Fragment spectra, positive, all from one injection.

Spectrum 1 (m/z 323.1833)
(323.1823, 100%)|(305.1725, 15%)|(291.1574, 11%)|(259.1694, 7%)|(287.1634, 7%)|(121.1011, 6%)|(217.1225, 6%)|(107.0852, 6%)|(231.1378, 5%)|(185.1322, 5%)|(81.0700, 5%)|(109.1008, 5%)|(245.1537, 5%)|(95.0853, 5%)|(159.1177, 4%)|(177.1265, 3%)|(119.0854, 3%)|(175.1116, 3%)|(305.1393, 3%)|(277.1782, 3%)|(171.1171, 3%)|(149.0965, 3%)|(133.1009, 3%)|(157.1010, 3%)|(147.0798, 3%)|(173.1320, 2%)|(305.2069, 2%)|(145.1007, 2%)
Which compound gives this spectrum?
Fragments with one fitting formula: 173.1320 C13H17+, 171.1171 C13H15+, 159.1177 C12H15+, 157.1010 C12H13+, 145.1007 C11H13+, 133.1009 C10H13+, 121.1011 C9H13+, 119.0854 C9H11+, 109.1008 C8H13+, 107.0852 C8H11+, 95.0853 C7H11+, 81.0700 C6H9+. Elutes at 453 s.

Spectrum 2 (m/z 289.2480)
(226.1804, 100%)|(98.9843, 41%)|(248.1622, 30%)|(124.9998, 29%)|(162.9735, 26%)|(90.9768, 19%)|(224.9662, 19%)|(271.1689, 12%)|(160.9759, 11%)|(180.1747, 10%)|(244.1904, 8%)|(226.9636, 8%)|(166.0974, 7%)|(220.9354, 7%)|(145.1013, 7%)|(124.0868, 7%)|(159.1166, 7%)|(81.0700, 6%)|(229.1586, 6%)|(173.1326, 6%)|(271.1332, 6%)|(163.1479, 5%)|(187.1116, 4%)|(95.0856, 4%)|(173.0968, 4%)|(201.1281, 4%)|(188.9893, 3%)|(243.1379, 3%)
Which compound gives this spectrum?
Fragments with one fitting formula: 81.0700 C6H9+. Elutes at 449 s.

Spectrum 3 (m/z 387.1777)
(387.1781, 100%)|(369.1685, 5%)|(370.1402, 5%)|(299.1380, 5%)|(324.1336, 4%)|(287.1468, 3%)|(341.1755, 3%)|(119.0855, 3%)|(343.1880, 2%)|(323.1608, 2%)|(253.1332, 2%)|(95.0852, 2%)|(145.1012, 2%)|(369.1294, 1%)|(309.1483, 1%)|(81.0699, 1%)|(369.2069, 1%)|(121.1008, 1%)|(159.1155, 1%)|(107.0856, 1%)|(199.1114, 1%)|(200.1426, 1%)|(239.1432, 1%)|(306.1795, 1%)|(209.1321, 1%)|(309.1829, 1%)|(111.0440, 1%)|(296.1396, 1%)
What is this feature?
Fragments with one fitting formula: 145.1012 C11H13+, 121.1008 C9H13+, 119.0855 C9H11+, 107.0856 C8H11+, 95.0852 C7H11+, 81.0699 C6H9+. Elutes at 431 s.

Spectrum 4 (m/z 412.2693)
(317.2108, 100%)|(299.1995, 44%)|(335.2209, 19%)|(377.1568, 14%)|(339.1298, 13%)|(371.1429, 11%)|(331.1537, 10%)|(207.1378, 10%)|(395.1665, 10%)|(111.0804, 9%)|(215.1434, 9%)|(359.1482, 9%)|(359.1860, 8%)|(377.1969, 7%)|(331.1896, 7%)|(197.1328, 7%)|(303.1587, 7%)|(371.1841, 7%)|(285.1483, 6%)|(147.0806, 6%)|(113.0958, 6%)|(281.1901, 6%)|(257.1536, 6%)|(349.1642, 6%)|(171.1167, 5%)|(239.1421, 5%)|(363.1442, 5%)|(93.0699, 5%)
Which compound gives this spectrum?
Fragments with one fitting formula: 171.1167 C13H15+, 93.0699 C7H9+. Elutes at 424 s.

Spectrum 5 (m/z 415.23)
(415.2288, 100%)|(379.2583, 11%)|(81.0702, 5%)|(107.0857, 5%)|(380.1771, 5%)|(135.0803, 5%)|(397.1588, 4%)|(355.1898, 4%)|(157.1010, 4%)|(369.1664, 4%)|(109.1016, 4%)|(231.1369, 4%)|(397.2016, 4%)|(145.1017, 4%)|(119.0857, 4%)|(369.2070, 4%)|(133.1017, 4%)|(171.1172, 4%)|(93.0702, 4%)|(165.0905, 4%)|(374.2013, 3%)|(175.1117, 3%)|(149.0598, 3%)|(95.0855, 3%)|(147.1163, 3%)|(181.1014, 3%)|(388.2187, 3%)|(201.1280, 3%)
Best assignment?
Fragments with one fitting formula: 171.1172 C13H15+, 157.1010 C12H13+, 147.1163 C11H15+, 145.1017 C11H13+, 133.1017 C10H13+, 119.0857 C9H11+, 109.1016 C8H13+, 107.0857 C8H11+, 95.0855 C7H11+, 93.0702 C7H9+, 81.0702 C6H9+. Elutes at 445 s.

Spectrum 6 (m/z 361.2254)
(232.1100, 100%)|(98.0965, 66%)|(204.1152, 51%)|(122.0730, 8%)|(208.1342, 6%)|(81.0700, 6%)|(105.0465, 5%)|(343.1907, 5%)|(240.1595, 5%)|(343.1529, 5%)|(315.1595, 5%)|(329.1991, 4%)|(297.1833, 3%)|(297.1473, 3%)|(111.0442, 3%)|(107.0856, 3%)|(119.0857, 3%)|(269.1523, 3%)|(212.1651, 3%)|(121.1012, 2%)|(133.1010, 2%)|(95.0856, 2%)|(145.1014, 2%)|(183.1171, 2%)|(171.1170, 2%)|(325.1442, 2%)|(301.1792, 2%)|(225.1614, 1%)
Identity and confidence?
Fragments with one fitting formula: 98.0965 C6H12N+, 81.0700 C6H9+. Elutes at 445 s.

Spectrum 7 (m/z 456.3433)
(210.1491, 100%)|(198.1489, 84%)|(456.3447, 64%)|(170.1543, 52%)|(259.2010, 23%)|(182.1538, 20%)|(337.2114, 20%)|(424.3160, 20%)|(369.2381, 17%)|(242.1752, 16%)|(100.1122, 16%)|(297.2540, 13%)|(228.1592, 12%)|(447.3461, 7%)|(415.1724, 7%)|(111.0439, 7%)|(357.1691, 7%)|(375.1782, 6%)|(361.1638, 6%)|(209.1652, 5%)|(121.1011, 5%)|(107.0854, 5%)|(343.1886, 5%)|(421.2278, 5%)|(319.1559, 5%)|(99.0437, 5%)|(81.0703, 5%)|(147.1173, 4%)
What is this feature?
Fragments with one fitting formula: 170.1543 C10H20NO+, 121.1011 C9H13+, 107.0854 C8H11+, 100.1122 C6H14N+. Elutes at 438 s.

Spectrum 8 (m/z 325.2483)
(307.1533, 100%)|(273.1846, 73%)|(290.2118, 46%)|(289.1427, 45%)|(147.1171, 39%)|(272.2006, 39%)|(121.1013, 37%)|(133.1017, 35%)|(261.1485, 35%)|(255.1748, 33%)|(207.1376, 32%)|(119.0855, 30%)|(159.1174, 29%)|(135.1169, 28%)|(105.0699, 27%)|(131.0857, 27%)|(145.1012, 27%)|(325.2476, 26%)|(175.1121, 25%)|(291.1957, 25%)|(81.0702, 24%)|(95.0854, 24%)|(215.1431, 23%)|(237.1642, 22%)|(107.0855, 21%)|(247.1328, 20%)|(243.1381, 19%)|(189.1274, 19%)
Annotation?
Fragments with one fitting formula: 147.1171 C11H15+, 145.1012 C11H13+, 135.1169 C10H15+, 133.1017 C10H13+, 121.1013 C9H13+, 119.0855 C9H11+, 107.0855 C8H11+, 105.0699 C8H9+, 95.0854 C7H11+, 81.0702 C6H9+. Elutes at 422 s.

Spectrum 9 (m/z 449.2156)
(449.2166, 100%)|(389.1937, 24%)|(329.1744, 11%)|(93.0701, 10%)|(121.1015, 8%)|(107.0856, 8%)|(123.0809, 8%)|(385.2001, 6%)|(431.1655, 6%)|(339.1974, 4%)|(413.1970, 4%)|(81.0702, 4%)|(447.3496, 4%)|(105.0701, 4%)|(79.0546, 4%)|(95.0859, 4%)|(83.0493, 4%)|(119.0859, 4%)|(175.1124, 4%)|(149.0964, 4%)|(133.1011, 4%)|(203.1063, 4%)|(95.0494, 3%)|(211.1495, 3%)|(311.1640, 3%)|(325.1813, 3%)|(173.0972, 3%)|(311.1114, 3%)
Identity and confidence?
Fragments with one fitting formula: 149.0964 C10H13O+, 133.1011 C10H13+, 123.0809 C8H11O+, 121.1015 C9H13+, 119.0859 C9H11+, 107.0856 C8H11+, 105.0701 C8H9+, 95.0859 C7H11+, 95.0494 C6H7O+, 93.0701 C7H9+, 83.0493 C5H7O+, 81.0702 C6H9+, 79.0546 C6H7+. Elutes at 432 s.

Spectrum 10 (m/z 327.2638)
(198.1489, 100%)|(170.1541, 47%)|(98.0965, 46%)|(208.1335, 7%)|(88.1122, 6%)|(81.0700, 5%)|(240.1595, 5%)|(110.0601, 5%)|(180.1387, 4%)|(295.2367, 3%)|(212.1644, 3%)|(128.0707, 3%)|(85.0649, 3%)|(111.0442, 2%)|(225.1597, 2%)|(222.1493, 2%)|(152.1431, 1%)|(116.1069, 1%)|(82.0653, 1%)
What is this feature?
Fragments with one fitting formula: 98.0965 C6H12N+, 88.1122 C5H14N+, 81.0700 C6H9+. Elutes at 446 s.

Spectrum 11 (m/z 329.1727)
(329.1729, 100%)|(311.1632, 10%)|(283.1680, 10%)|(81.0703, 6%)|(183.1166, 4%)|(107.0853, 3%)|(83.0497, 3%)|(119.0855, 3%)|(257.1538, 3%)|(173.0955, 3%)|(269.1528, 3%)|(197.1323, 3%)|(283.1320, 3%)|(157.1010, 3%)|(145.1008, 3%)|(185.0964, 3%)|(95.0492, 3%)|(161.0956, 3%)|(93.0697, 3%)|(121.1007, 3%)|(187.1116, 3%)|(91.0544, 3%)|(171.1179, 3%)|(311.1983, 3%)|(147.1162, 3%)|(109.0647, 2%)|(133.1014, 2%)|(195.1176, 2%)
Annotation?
Fragments with one fitting formula: 171.1179 C13H15+, 157.1010 C12H13+, 147.1162 C11H15+, 145.1008 C11H13+, 133.1014 C10H13+, 121.1007 C9H13+, 119.0855 C9H11+, 107.0853 C8H11+, 93.0697 C7H9+, 91.0544 C7H7+, 83.0497 C5H7O+, 81.0703 C6H9+. Often a marker: 91.0544 (benzyl or tropylium); isomers are possible. Elutes at 434 s.

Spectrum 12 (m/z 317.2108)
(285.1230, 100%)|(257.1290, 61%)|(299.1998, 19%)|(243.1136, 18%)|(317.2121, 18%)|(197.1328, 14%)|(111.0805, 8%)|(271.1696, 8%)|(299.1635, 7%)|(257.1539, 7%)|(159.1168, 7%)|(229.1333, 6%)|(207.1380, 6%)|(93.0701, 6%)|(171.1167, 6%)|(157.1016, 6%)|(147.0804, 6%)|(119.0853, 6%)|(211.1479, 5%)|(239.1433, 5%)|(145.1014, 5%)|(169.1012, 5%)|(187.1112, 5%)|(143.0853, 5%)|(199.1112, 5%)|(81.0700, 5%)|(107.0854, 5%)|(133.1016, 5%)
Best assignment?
Fragments with one fitting formula: 171.1167 C13H15+, 169.1012 C13H13+, 159.1168 C12H15+, 157.1016 C12H13+, 145.1014 C11H13+, 119.0853 C9H11+, 93.0701 C7H9+. Elutes at 424 s.

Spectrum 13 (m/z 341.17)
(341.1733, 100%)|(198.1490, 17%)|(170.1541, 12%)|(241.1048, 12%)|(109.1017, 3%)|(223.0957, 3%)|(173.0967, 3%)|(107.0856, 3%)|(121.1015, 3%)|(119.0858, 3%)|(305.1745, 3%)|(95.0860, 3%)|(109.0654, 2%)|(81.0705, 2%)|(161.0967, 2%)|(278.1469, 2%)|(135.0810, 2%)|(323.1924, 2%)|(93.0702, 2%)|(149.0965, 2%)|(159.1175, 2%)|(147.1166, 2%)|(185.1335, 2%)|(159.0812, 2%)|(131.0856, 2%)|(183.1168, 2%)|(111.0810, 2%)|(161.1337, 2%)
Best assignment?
Fragments with one fitting formula: 159.1175 C12H15+, 149.0965 C10H13O+, 147.1166 C11H15+, 135.0810 C9H11O+, 131.0856 C10H11+, 121.1015 C9H13+, 119.0858 C9H11+, 111.0810 C7H11O+, 109.1017 C8H13+, 109.0654 C7H9O+, 107.0856 C8H11+, 95.0860 C7H11+, 93.0702 C7H9+, 81.0705 C6H9+. Elutes at 442 s.

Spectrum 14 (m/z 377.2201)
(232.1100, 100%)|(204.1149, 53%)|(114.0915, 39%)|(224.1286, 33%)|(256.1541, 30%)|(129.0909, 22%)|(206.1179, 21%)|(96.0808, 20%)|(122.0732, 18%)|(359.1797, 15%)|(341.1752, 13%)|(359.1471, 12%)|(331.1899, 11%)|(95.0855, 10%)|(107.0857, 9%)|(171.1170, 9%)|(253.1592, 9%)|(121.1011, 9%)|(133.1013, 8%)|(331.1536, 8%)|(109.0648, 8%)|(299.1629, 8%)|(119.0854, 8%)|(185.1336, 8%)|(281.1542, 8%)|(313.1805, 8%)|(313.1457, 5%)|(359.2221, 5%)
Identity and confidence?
Fragments with one fitting formula: 171.1170 C13H15+, 133.1013 C10H13+, 121.1011 C9H13+, 119.0854 C9H11+, 107.0857 C8H11+, 96.0808 C6H10N+, 95.0855 C7H11+. Elutes at 439 s.

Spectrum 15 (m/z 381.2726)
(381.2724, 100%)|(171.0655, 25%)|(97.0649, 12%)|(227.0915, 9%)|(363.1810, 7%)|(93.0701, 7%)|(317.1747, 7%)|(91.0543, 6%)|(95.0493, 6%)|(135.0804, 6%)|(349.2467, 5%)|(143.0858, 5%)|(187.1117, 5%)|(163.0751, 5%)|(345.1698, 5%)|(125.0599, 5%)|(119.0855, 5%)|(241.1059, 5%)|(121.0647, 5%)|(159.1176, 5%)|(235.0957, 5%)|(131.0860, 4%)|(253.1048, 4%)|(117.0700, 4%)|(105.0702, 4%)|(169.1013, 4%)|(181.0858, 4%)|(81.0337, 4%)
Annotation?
Fragments with one fitting formula: 169.1013 C13H13+, 159.1176 C12H15+, 143.0858 C11H11+, 131.0860 C10H11+, 119.0855 C9H11+, 117.0700 C9H9+, 105.0702 C8H9+, 97.0649 C6H9O+, 93.0701 C7H9+, 91.0543 C7H7+, 81.0337 C5H5O+. Often a marker: 91.0543 (benzyl or tropylium); isomers are possible. Elutes at 446 s.

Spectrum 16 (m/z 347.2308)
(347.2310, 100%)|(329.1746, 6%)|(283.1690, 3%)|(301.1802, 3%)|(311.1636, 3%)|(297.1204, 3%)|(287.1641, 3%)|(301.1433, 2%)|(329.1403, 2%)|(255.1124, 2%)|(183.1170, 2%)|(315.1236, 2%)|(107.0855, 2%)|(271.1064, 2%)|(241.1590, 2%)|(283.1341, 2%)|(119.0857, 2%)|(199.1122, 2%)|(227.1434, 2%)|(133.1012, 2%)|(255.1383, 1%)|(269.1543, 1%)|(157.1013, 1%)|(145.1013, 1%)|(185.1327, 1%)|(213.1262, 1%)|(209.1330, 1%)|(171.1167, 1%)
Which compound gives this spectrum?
Fragments with one fitting formula: 145.1013 C11H13+, 133.1012 C10H13+, 119.0857 C9H11+, 107.0855 C8H11+. Elutes at 421 s.

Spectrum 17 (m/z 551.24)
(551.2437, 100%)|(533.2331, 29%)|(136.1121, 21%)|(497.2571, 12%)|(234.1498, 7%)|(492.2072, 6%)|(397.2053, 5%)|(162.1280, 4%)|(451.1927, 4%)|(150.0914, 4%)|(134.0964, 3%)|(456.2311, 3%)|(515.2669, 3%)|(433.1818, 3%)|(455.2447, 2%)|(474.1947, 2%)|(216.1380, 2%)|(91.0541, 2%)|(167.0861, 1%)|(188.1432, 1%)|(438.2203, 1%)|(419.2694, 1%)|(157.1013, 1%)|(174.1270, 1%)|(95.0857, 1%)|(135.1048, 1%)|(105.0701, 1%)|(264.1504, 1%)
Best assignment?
Fragments with one fitting formula: 162.1280 C11H16N+, 136.1121 C9H14N+, 134.0964 C9H12N+, 91.0541 C7H7+. Elutes at 454 s.

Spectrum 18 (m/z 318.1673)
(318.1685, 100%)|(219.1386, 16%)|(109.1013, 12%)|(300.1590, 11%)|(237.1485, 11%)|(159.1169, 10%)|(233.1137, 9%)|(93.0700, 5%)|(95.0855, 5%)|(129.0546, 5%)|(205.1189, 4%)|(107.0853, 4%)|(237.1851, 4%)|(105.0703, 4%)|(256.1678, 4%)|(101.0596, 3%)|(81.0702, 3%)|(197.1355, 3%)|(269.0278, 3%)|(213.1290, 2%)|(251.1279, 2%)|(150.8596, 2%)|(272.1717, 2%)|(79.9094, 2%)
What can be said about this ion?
Fragments with one fitting formula: 159.1169 C12H15+, 109.1013 C8H13+, 107.0853 C8H11+, 105.0703 C8H9+, 95.0855 C7H11+, 93.0700 C7H9+, 81.0702 C6H9+. Elutes at 453 s.

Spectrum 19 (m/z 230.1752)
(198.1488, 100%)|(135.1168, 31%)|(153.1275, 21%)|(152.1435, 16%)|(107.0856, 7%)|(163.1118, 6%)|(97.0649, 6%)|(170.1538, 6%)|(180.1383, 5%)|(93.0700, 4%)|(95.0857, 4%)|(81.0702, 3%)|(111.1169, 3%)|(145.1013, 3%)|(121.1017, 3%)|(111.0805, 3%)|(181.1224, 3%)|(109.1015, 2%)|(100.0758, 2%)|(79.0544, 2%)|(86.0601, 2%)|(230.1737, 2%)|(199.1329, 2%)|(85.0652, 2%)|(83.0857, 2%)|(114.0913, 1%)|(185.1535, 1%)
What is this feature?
Fragments with one fitting formula: 152.1435 C10H18N+. Elutes at 450 s.

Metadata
Source given for the study: environmental samples
Acquired on: Q Exactive
This injection: extract: PPL solid phase extraction; material: coral reef seawater dissolved organic matter; setting: coral reef
Study: Coral Reef DOM - HRAMP
Repository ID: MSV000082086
